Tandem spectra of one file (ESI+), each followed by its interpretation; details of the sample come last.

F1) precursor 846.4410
strong (>30%): 119.085 [C9H11+] 415.209 [C24H31O6+]
medium (5-30%): 135.080 [C9H11O+] 281.137 [C15H21O5+] 416.212 437.192
weak (<5%): 120.088 136.082 147.065 282.139 417.220 432.236
Annotation: Ion formula probably C48H64NO12+. This ion alone may not settle the call. Estimated probability 0.71. Retention 369 s.

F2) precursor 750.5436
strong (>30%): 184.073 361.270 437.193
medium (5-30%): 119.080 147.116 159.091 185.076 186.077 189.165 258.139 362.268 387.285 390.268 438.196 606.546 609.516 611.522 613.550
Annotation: Ion formula probably C43H77NO7P+. This scan alone may not settle the call. Retention 372 s.

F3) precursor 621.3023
strong (>30%): 121.100 [C9H13+] 203.178 361.272 [C23H37O3+]
medium (5-30%): 105.073 109.065 [C7H9O+] 131.085 [C10H11+] 135.117 [C10H15+] 145.103 157.100 161.128 171.116 [C13H15+] 173.021 [C8H6NaO3+] 189.162 191.123 204.184 269.224 329.236 362.272
Annotation: Ion formula probably C34H46NaO9+. Estimated probability 0.72. Retention 377 s.

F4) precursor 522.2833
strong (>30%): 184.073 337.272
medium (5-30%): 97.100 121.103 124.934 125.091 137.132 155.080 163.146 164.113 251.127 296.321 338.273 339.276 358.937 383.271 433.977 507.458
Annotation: Ion formula probably C24H45NO9P+. This scan alone may not settle the call. Retention 381 s.

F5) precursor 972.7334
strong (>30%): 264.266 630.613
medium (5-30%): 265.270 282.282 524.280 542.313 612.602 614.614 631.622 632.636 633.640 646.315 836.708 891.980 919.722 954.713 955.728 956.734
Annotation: Ion formula C54H102NO13+; adduct and structure open. Retention 394 s.

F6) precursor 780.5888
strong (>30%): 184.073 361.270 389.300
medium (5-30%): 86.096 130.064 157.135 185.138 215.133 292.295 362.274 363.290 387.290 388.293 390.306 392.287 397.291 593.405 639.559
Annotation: Ion formula probably C45H83NO7P+. Retention 394 s.

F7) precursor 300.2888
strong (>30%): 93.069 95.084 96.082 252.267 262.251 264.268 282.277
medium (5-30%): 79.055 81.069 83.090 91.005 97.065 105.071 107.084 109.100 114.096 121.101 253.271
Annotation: Ion formula C18H38NO2+; adduct and structure open. Retention 398 s.

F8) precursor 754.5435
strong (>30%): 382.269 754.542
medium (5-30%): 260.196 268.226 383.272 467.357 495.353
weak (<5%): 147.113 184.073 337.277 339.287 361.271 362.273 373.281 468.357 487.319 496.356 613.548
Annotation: Small ions: 147.113 C6H15N2O2+. Retention 398 s.

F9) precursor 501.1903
strong (>30%): 121.065 171.080 [C12H11O+] 179.086 205.066 251.143 260.117 265.156 275.142 [C20H19O+] 276.151 [C17H21FO2+•] 293.152 [C20H21O2+] 295.146 313.155
medium (5-30%): 135.081 184.071 247.145 266.158 294.157 363.287
Annotation: Tentatively Fluticasone propionate, CCC(=O)OC1(C(=O)SCF)C(C)CC2C3CC(F)C4=CC(=O)C=CC4(C)C3(F)C(O)CC21C (C25H31F3O5S, [M+H]+). Likely class: Steroids and steroid derivatives. Estimated probability 0.65. Retention 398 s.
Possible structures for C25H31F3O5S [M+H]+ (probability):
Fluticasone propionate, CCC(=O)OC1(C(=O)SCF)C(C)CC2C3CC(F)C4=CC(=O)C=CC4(C)C3(F)C(O)CC21C: 65%
none of these: 35%

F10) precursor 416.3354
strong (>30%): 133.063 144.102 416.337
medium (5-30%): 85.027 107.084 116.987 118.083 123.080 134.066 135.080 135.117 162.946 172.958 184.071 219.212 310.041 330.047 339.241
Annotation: Ion formula probably C23H46NO5+. This scan alone may not settle the call. Retention 400 s.

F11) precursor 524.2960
strong (>30%): 339.288 [C21H39O3+ loss of C3H8NO6P]
medium (5-30%): 95.086 [C7H11+] 107.084 135.114 184.075 340.294
weak (<5%): 97.104 98.983 115.075 120.968 123.117 139.112 163.148 173.022 247.246 248.241 265.247 352.287
Annotation: Likely formula C24H46NO9P ([M+H]+, ion C24H47NO9P+). Likely class: Glycerophospholipids. This scan alone may not settle the call. Estimated probability 0.92. Retention 401 s.

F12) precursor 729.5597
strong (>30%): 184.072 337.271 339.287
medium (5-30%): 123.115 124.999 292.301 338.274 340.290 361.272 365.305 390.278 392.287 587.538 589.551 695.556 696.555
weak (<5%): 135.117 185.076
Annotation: Ion formula C41H79NO7P+; adduct and structure open. The selected precursor is its M+1 isotope peak. Retention 403 s.

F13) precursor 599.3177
strong (>30%): 339.288 [C21H39O3+]
medium (5-30%): 85.029 [C4H5O2+] 98.983 [H4O4P+] 127.116 155.010 [C3H8O5P+] 173.019 282.272 340.290 369.202 [C16H34O7P+] 438.160
weak (<5%): 81.068 109.100 [C8H13+] 136.075 157.016 209.077 320.155 391.141 437.219
Annotation: Likely the lipid LPI 18:1 (C27H51O12P, [M+H]+). Estimated probability 0.74. Retention 404 s.

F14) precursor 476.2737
strong (>30%): 313.273 [C19H37O3+ loss of C2H7NNaO4P] 433.231 [C19H39NaO7P+ loss of C2H5N]
medium (5-30%): 85.067 93.072 107.085 [C8H11+] 120.969 [C2H2O4P+] 172.964 195.000 195.022 287.150 314.274 337.277 339.295 364.973 415.223 434.239 434.279 476.278 [C21H44NNaO7P+ (precursor)]
Annotation: Likely the lipid LPE 16:0 (C21H44NO7P, [M+Na]+). Estimated probability 0.74. Retention 404 s.

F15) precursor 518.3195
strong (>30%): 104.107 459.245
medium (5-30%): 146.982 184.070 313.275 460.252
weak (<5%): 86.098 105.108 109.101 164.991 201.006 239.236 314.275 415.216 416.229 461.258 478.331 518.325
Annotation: Ion formula C24H50NNaO7P+; adduct and structure open. Retention 407 s.

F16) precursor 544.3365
strong (>30%): 146.982 [C2H5NaO4P+] 184.073 339.286 [C19H40NaO3+] 340.290 485.264 [C23H43NaO7P+ loss of C3H9N]
medium (5-30%): 104.108 121.104 135.114 179.106 [C11H15O2+] 185.079 207.993 209.188 211.107 302.133 459.247 [C21H41NaO7P+ loss of C5H11N] 486.263 544.337 [C26H52NNaO7P+ (precursor)]
weak (<5%): 124.999
Annotation: Likely formula C26H52NO7P ([M+Na]+, ion C26H52NNaO7P+). Likely class: Glycerophospholipids. Estimated probability 0.90. Retention 410 s.

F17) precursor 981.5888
strong (>30%): 482.361 502.291 504.341 [C24H52NNaO6P+]
medium (5-30%): 104.105 339.287 [C19H40NaO3+] 441.241 445.282 459.246 480.318 481.312 483.364 503.301 505.342 522.376
weak (<5%): 99.072 524.261 546.335 938.541
Annotation: Ion formula probably C46H92N2NaO14P2+. This ion alone may not settle the call. Estimated probability 0.68. Retention 414 s.

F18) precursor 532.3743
strong (>30%): 184.072 389.303 [C25H41O3+ loss of C3H14NO3P] 390.307
medium (5-30%): 93.070 [C7H9+] 95.083 107.084 109.102 119.083 121.099 133.102 147.118 159.115 177.161 185.131 [C14H17+] 189.159 264.267 [C18H34N+] 358.302 532.378 [C28H55NO6P+ (precursor)]
Annotation: Ion formula probably C28H55NO6P+. Likely class: Glycerophospholipids. This scan alone may not settle the call. Estimated probability 0.78. Retention 414 s.

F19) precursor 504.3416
strong (>30%): 445.270 [C21H43NaO6P+ loss of C3H9N]
medium (5-30%): 86.099 104.107 [C5H14NO+] 107.084 120.967 [C2H2O4P+] 146.981 [C2H5NaO4P+] 313.272 [C19H37O3+ loss of C5H15NNaO3P] 339.286 [C19H40NaO3+ loss of C5H12NO3P] 441.240 446.271 447.280 459.253 460.247
weak (<5%): 105.109 119.086 176.992 [C3H7NaO5P+] 195.004 504.342 [C24H52NNaO6P+ (precursor)]
Annotation: Tentatively the lipid LPC O-16:0 (C24H52NO6P, [M+Na]+). Estimated probability 0.56. Retention 415 s.

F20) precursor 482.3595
strong (>30%): 104.107 [C5H14NO+] 124.999 [C2H6O4P+] 184.073
medium (5-30%): 86.096 [C5H12N+] 181.025 [C5H10O5P+] 185.076 240.101 339.288 [C21H39O3+ loss of C3H14NO3P] 480.345 482.357 [C24H53NO6P+ (precursor)]
weak (<5%): 98.984 [H4O4P+] 105.112 166.065 308.294 340.295
Annotation: Likely the lipid LPC O-16:0 (C24H52NO6P, [M+H]+). Estimated probability 0.75. Retention 416 s.

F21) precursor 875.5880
strong (>30%): 184.075 438.296 [C21H45NO6P+] 439.302 544.344
medium (5-30%): 86.098 104.107 [C5H14NO+] 155.013 185.072 253.113 266.284 [C18H36N+] 341.221 [C21H29N2O2+] 420.286 [C21H43NO5P+] 443.273 480.339 485.261 [C20H42N2O9P+] 502.325 522.350 545.336 [C25H55O8P2+]
Annotation: Ion formula probably C42H89N2O12P2+. This ion alone may not settle the call. Estimated probability 0.76. Retention 417 s.

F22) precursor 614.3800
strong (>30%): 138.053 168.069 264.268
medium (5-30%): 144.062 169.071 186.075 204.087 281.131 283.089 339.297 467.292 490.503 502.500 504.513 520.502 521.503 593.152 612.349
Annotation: No confident match or formula. Retention 418 s.

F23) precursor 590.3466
strong (>30%): 162.021 [C5H8NO3S+] 312.270 [C19H38NS+] 358.280 398.271 [C22H40NO3S+ loss of C6H12N2O5]
medium (5-30%): 104.107 [C5H14NO+] 123.042 254.283 [C17H36N+] 269.230 313.275 314.263 340.261 399.269 [C17H39N2O8+ loss of C11H13NS] 415.301 416.289 443.292 [C23H43N2O4S+ loss of C5H9NO4] 444.287 [C22H42N3O4S+ loss of C6H10O4] 515.321 516.317
Annotation: Likely formula C28H51N3O8S ([M+H]+, ion C28H52N3O8S+). This scan alone may not settle the call. Estimated probability 0.85. Retention 422 s.

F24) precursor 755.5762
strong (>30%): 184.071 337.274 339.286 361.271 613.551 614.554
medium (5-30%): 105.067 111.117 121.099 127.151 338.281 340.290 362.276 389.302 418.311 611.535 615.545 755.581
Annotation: Small ions: 111.117 C8H15+. Retention 423 s.

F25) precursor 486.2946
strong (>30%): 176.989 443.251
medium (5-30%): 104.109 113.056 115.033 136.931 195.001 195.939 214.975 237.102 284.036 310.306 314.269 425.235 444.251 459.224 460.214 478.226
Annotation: Tentatively the lipid LPE O-18:2 (C23H46NO6P, [M+Na]+). Retention 425 s.

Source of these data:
Species: Homo sapiens
Instrument: maXis
Study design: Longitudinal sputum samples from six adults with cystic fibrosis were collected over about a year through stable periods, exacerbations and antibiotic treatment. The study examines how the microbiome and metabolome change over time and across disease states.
Sample metadata: material: sputum; clinical group: cystic fibrosis; method: Bruker maXis Impact II, C18 reversed-phase LC-MS/MS; extract: ethyl acetate and methanol
Study: Longitudinal CF Sputum Samples
Keywords: Cystic Fibrosis
MassIVE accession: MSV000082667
